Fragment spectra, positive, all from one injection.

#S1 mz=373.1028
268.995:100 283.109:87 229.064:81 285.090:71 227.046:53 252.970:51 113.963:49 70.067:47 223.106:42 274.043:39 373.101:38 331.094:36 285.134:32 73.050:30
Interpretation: Losses from the precursor: C2H2O to 331.094, C6H10O4 to 227.046. No formula scored well. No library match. Retention time: 3.3 min.

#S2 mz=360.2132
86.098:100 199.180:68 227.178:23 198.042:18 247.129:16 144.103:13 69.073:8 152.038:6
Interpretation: Likely formula C16H29N3O6 ([M+H]+, ion C16H30N3O6+). (p = 0.96). Retention time: 3.3 min.
Peak assignments: 86.098 C5H12N+ | 144.103 C7H14NO2+ | 199.180 C11H23N2O+ | 227.178 C12H23N2O2+ | 247.129 C10H19N2O5+
Candidates for C16H29N3O6 [M+H]+, with the chance of each: Ile-Ile-Asp, CCC(C)C(N)C(=O)NC(C(=O)NC(CC(=O)O)C(=O)O)C(C)CC, p=11% | Ile-Leu-Asp, CCC(C)C(N)C(=O)NC(CC(C)C)C(=O)NC(CC(=O)O)C(=O)O, p=9% | Leu-Ile-Asp, CCC(C)C(NC(=O)C(N)CC(C)C)C(=O)NC(CC(=O)O)C(=O)O, p=8% | Leu-Leu-Asp, CC(C)CC(N)C(=O)NC(CC(C)C)C(=O)NC(CC(=O)O)C(=O)O, p=6% | none of these, p=66%

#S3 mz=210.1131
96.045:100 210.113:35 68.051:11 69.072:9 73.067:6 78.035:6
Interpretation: Best ion formula, uncertain: C11H16NO3+. (p = 0.58). Retention time: 3.3 min.
Peak assignments: 78.035 C5H4N+ | 96.045 C5H6NO+ | 210.113 precursor
Candidates for C11H15NO3 [M+H]+, with the chance of each: 6-(4-oxo-1-pyridinyl)hexanoic acid, O=C(O)CCCCCn1ccc(=O)cc1, p=11% | 6-pyridin-3-yloxyhexanoic acid, O=C(O)CCCCCOc1cccnc1, p=5% | none of these, p=84%

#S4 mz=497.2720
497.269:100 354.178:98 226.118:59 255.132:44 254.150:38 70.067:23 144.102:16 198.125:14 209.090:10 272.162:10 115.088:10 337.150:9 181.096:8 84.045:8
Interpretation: By mass alone: 115.088 C5H11N2O+, 84.045 C4H6NO+. No formula scored well. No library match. Retention time: 3.2 min.

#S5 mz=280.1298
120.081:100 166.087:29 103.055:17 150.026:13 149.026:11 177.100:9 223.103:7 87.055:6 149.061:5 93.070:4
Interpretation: Likely Gly-Gly-Phe, NCC(=O)NCC(=O)NC(Cc1ccccc1)C(=O)O or a close isomer (C13H17N3O4, [M+H]+). Class: Carboxylic acids and derivatives. (p = 0.71). Retention time: 3.3 min.
Peak assignments: 87.055 C3H7N2O+ | 93.070 C7H9+ | 103.055 C8H7+ | 120.081 C8H10N+ | 149.061 C9H9O2+ | 166.087 C9H12NO2+
Candidates for C13H17N3O4 [M+H]+, with the chance of each: Gly-Gly-Phe, NCC(=O)NCC(=O)NC(Cc1ccccc1)C(=O)O, p=71% | none of these, p=29%

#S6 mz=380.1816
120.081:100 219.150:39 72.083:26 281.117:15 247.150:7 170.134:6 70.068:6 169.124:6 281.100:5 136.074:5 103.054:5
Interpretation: Tentatively Val-Phe-Asp, CC(C)C(N)C(=O)NC(Cc1ccccc1)C(=O)NC(CC(=O)O)C(=O)O or a related isomer (C18H25N3O6, [M+H]+). Class: Polypeptides. (p = 0.59). Retention time: 3.3 min.
Peak assignments: 103.054 C8H7+ | 120.081 C8H10N+ | 169.124 C10H17O2+ | 219.150 C13H19N2O+ | 281.117 C16H15N3O2+•
Candidates for C18H25N3O6 [M+H]+, with the chance of each: Val-Phe-Asp, CC(C)C(N)C(=O)NC(Cc1ccccc1)C(=O)NC(CC(=O)O)C(=O)O, p=59% | none of these, p=41%

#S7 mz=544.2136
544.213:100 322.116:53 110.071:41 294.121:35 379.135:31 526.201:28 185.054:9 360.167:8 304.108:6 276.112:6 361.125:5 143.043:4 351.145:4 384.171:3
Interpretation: Likely formula C24H29N7O8 ([M+H]+, ion C24H30N7O8+). Class: Polypeptides. (p = 0.87). Retention time: 3.3 min.
Peak assignments: 110.071 C5H8N3+ | 294.121 C12H16N5O4+ | 304.108 C18H14N3O2+ | 322.116 C13H16N5O5+ | 361.125 C15H17N6O5+ | 379.135 C15H19N6O6+ | 544.213 precursor

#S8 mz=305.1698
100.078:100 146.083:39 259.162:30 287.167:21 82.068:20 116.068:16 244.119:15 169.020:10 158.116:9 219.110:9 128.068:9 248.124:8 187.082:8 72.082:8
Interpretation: Ion formula C13H25N2O6+; adduct and structure open. A better scan would help confirm this. Retention time: 3.3 min.

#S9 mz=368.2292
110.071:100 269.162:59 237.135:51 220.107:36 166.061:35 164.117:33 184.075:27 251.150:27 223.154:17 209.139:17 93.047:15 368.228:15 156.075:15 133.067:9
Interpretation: Tentatively CC(C)CC(NC(=O)C(Cc1cnc[nH]1)NC(=O)C(N)C(C)C)C(=O)O or a related isomer (C17H29N5O4, [M+H]+). Class: Polypeptides. (p = 0.52). Retention time: 3.3 min.
Peak assignments: 110.071 C5H8N3+ | 166.061 C7H8N3O2+ | 220.107 C11H14N3O2+ | 237.135 C11H17N4O2+ | 251.150 C12H19N4O2+ | 269.162 C12H21N4O3+ | 368.228 precursor
Candidates for C17H29N5O4 [M+H]+, with the chance of each: CCC(C)C(NC(=O)C(Cc1cnc[nH]1)NC(=O)C(N)C(C)C)C(=O)O, p=12% | CC(C)CC(NC(=O)C(Cc1cnc[nH]1)NC(=O)C(N)C(C)C)C(=O)O, p=12% | none of these, p=76%

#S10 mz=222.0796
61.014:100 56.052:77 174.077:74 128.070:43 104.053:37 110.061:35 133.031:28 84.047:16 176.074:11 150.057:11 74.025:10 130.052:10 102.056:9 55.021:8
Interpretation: Likely formula C8H15NO4S ([M+H]+, ion C8H16NO4S+). Class: Carboxylic acids and derivatives. (p = 1.00). Retention time: 3.3 min.
Peak assignments: 74.025 C2H4NO2+ | 102.056 C4H8NO2+ | 104.053 C4H10NS+ | 110.061 C6H8NO+ | 128.070 C6H10NO2+ | 133.031 C5H9O2S+ | 174.077 C7H12NO4+ | 176.074 C7H14NO2S+

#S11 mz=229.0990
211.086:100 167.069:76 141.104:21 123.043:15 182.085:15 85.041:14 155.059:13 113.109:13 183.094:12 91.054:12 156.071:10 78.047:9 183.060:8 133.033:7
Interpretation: Losses from the precursor: CH2O2 to 183.094. By mass alone: 85.041 C3H5N2O+. No formula scored well. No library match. Retention time: 3.4 min.

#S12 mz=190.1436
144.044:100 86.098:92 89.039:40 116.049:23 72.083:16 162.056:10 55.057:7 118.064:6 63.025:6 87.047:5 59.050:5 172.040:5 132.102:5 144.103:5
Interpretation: Best ion formula, uncertain: C9H20NO3+. Retention time: 3.2 min.

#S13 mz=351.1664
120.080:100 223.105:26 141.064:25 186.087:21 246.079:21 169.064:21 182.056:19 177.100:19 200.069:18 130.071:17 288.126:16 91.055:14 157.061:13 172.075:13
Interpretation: Best ion formula, uncertain: C16H23N4O5+. A better scan would help confirm this. Retention time: 3.2 min.

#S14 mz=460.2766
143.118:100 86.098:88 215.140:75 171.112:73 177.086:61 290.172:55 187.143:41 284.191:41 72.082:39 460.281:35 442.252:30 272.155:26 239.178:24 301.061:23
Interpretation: By mass alone: 86.098 C5H12N+. Possible markers: 86.098 (leucine or isoleucine immonium). No formula scored well. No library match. Retention time: 3.3 min.

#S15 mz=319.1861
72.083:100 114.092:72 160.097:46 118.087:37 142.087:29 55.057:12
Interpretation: Ion formula C14H27N2O6+; adduct and structure open. (p = 0.99). Retention time: 3.3 min.
Peak assignments: 114.092 C6H12NO+ | 118.087 C5H12NO2+ | 142.087 C7H12NO2+ | 160.097 C7H14NO3+

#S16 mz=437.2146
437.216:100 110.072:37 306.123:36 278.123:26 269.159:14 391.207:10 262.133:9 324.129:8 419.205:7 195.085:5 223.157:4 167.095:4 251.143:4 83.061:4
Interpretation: Likely formula C19H28N6O6 ([M+H]+, ion C19H29N6O6+). (p = 0.76). Retention time: 3.2 min.
Peak assignments: 83.061 C4H7N2+ | 110.072 C5H8N3+ | 167.095 C9H13NO2+• | 223.157 C11H19N4O+ | 262.133 C14H18N2O3+• | 419.205 C19H27N6O5+ | 437.216 precursor

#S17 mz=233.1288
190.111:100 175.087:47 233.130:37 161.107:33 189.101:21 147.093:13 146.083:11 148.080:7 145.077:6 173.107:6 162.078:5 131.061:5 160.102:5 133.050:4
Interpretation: Likely formula C13H16N2O2 ([M+H]+, ion C13H17N2O2+). (p = 0.83). Retention time: 3.3 min.
Peak assignments: 131.061 C8H7N2+ | 145.077 C9H9N2+ | 146.083 C9H10N2+• | 147.093 C9H11N2+ | 173.107 C11H13N2+ | 175.087 C10H11N2O+ | 190.111 C11H14N2O+• | 233.130 precursor

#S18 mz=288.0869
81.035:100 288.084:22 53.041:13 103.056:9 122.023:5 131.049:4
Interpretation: Ion formula C15H14NO5+; adduct and structure open. A better scan would help confirm this. (p = 0.95). Retention time: 3.3 min.
Peak assignments: 81.035 C5H5O+ | 122.023 C6H4NO2+ | 131.049 C9H7O+

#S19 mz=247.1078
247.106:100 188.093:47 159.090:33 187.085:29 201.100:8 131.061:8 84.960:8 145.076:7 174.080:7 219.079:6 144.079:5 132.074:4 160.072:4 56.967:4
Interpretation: By mass alone: 145.076 C9H9N2+. No formula scored well. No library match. Retention time: 3.2 min.

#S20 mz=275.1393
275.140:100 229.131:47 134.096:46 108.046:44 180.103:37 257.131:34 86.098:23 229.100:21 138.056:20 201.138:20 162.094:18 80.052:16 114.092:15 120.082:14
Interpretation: Best ion formula, uncertain: C15H19N2O3+. Retention time: 3.3 min.

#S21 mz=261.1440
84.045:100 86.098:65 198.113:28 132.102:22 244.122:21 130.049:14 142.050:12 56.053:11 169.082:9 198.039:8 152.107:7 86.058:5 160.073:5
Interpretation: Tentatively gamma-Glutamylleucine, CC(C)CC(NC(=O)CCC(N)C(=O)O)C(=O)O or a related isomer (C11H20N2O5, [M+H]+). Class: Carboxylic acids and derivatives. A better scan would help confirm this. (p = 0.54). Retention time: 3.3 min.
Peak assignments: 84.045 C4H6NO+ | 132.102 C6H14NO2+ | 142.050 C6H8NO3+ | 152.107 C9H14NO+ | 169.082 C4H13N2O5+ | 198.113 C10H16NO3+
Candidates for C11H20N2O5 [M+H]+, with the chance of each: gamma-Glu-Ile, CCC(C)C(NC(=O)CCC(N)C(=O)O)C(=O)O, p=18% | gamma-Glutamylleucine, CC(C)CC(NC(=O)CCC(N)C(=O)O)C(=O)O, p=18% | Glu-Leu, CC(C)CC(NC(=O)C(N)CCC(=O)O)C(=O)O, p=4% | none of these, p=60%

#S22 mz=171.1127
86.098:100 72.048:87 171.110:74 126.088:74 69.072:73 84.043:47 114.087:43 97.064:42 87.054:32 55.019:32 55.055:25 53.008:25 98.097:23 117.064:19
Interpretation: By mass alone: 98.097 C6H12N+, 87.054 C3H7N2O+, 55.055 C4H7+. No formula scored well. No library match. Retention time: 3.3 min.

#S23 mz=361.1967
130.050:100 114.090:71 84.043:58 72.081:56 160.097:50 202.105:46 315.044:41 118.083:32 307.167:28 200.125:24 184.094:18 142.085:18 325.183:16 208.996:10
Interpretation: Losses from the precursor: 3 H2O to 307.167. By mass alone: 72.081 C4H10N+. No formula scored well. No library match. Retention time: 3.4 min.

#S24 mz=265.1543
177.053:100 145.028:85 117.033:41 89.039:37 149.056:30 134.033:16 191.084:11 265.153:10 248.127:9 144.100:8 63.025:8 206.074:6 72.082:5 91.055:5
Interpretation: Ion formula C14H21N2O3+; adduct and structure open. Class: Cinnamic acids and derivatives. A better scan would help confirm this. (p = 0.98). Retention time: 3.4 min.
Peak assignments: 89.039 C7H5+ | 91.055 C7H7+ | 117.033 C8H5O+ | 145.028 C9H5O2+ | 248.127 C14H18NO3+ | 265.153 precursor

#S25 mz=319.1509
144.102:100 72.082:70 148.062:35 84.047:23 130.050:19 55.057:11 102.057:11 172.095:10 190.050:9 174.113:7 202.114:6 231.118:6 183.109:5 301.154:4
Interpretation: Likely formula C13H22N2O7 ([M+H]+, ion C13H23N2O7+). A better scan would help confirm this. (p = 0.74). Retention time: 3.2 min.
Peak assignments: 130.050 C5H8NO3+ | 144.102 C7H14NO2+ | 148.062 C5H10NO4+ | 174.113 C8H16NO3+ | 190.050 C10H8NO3+

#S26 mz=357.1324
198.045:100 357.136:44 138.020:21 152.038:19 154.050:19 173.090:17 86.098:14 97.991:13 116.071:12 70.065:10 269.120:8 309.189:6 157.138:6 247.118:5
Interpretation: By mass alone: 116.071 C5H10NO2+, 86.098 C5H12N+, 70.065 C4H8N+. No formula scored well. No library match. Retention time: 3.3 min.

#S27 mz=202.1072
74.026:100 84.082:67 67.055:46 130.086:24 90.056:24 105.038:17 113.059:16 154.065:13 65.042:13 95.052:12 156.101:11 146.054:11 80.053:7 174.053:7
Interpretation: Best ion formula, uncertain: C9H16NO4+. Class: Carboxylic acids and derivatives. (p = 0.80). Retention time: 3.3 min.
Peak assignments: 67.055 C5H7+ | 84.082 C5H10N+ | 90.056 C3H8NO2+ | 113.059 C6H9O2+ | 130.086 C6H12NO2+ | 156.101 C8H14NO2+

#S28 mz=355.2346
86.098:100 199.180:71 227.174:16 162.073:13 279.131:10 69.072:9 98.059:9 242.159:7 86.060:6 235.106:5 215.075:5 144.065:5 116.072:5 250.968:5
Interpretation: By mass alone: 144.065 C6H10NO3+, 116.072 C5H10NO2+, 86.060 C4H8NO+. No formula scored well. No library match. Retention time: 3.3 min.

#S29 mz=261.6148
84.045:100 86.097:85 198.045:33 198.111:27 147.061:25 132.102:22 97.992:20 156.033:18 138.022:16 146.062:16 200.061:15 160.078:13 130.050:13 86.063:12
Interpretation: No formula scored well. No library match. Retention time: 3.3 min.

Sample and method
Source given for the study: vinegar
Instrument: Agilent 5977B,  TripleTOF5600
Material: commercial vinegar
Project: Comprehensive Metabolomic Comparison of Five Cereal Vinegars Using Non-Targeted and Chemical Isotope Labeling LC-MS Analysis
